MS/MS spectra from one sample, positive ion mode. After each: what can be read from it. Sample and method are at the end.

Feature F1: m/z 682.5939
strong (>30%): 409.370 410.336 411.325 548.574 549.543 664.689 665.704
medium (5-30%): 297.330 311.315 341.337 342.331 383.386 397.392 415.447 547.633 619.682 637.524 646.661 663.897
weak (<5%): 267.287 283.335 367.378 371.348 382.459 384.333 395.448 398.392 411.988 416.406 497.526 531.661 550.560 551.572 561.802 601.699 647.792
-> Best ion formula, uncertain: C41H80NO6+. Retention 3645 s.

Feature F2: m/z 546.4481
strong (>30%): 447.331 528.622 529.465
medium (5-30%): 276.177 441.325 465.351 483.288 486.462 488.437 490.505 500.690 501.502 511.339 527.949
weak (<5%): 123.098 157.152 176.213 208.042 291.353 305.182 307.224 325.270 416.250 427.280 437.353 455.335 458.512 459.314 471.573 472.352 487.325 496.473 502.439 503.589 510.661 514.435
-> Ion formula C34H60NO4+; adduct and structure open. A better scan would help confirm this. Retention 3625 s.

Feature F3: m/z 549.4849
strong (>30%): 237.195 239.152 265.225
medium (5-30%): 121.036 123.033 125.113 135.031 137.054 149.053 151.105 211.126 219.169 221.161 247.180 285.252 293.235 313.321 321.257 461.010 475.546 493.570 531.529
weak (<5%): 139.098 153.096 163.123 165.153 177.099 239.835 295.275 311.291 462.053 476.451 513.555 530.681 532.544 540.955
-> Ion formula C35H65O4+; adduct and structure open. A better scan would help confirm this. Some main peaks are unassigned, so the spectrum may be mixed. Retention 3651 s.

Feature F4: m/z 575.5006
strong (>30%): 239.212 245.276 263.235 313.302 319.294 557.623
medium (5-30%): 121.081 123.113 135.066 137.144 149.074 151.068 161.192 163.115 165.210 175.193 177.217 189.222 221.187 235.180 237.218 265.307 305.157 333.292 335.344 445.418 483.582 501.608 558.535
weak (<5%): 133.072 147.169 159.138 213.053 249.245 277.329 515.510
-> Best ion formula, uncertain: C37H67O4+. Some main peaks are unassigned, so the spectrum may be mixed. Retention 3700 s.

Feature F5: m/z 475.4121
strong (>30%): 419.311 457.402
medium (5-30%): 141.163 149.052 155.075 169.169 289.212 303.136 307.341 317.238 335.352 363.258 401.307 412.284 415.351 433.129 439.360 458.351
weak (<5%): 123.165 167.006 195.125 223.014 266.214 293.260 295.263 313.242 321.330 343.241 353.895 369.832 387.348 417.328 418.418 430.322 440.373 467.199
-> Best ion formula, uncertain: C31H55O3+. Some main peaks are unassigned, so the spectrum may be mixed. Retention 3560 s.

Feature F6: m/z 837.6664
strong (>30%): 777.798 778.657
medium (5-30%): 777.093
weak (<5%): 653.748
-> Best ion formula, uncertain: C47H93N2NaO6P+. What was isolated is the M+2 isotope of that ion. Retention 3641 s.

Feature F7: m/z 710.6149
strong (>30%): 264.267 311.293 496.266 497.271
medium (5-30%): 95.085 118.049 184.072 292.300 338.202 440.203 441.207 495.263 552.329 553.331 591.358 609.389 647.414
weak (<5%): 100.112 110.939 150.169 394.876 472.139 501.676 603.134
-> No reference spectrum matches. No confident formula. By mass alone: 118.049 C4H8NO3+, 95.085 C7H11+. Retention 3677 s.

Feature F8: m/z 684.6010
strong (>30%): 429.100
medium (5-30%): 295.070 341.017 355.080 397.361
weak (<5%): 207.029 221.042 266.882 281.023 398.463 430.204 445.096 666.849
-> Reads as siloxane background ion. A better scan would help confirm this. Retention 3654 s.

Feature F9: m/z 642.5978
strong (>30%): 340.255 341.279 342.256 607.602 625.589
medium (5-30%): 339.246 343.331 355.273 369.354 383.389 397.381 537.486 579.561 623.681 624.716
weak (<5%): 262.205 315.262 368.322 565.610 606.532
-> Best ion formula, uncertain: C39H80NO5+. A better scan would help confirm this. Some main peaks are unassigned, so the spectrum may be mixed. Retention 3690 s.

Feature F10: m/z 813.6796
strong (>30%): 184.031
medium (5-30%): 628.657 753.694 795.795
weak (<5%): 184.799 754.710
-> Ion formula C47H94N2O6P+; adduct and structure open. This ion alone may not settle the call. Retention 3607 s.

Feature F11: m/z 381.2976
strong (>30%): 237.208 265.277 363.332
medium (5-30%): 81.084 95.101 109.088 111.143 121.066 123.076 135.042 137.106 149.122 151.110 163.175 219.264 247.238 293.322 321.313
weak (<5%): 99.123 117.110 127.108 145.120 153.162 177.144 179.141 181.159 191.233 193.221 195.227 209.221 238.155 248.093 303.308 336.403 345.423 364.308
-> Ion formula C23H41O4+; adduct and structure open. A better scan would help confirm this. Some main peaks are unassigned, so the spectrum may be mixed. Retention 3661 s.

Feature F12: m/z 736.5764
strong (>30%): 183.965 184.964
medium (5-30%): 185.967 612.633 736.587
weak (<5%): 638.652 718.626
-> Best ion formula, uncertain: C40H83NO8P+. A better scan would help confirm this. Retention 3564 s.

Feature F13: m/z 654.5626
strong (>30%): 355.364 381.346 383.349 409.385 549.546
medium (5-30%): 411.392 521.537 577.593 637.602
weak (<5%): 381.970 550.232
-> Ion formula C39H76NO6+; adduct and structure open. A better scan would help confirm this. Retention 3643 s.

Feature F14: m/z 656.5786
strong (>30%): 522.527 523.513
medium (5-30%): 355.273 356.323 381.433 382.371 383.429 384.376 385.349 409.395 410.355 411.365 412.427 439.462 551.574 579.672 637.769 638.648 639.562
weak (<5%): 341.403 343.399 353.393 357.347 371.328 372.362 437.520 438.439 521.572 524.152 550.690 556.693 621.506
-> Best ion formula, uncertain: C39H78NO6+. Retention 3636 s.

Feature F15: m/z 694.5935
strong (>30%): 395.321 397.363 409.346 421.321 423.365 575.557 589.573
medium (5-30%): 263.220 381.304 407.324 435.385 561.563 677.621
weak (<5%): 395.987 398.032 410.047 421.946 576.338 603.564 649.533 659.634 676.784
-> Ion formula C42H80NO6+; adduct and structure open. A better scan would help confirm this. Retention 3742 s.

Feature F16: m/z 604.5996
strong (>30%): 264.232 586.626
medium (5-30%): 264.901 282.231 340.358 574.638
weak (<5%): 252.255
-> Ion formula C40H78NO2+; adduct and structure open. A better scan would help confirm this. Some main peaks are unassigned, so the spectrum may be mixed. Retention 3722 s.

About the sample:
Source: Mus musculus
Mass spectrometer: LTQ Orbitrap Velos Pro
Material: lung
Method: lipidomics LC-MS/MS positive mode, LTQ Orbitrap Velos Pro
Time: 2 days
Data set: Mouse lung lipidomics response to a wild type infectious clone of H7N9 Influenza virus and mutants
Keywords: omics, lipidomics, H7N9
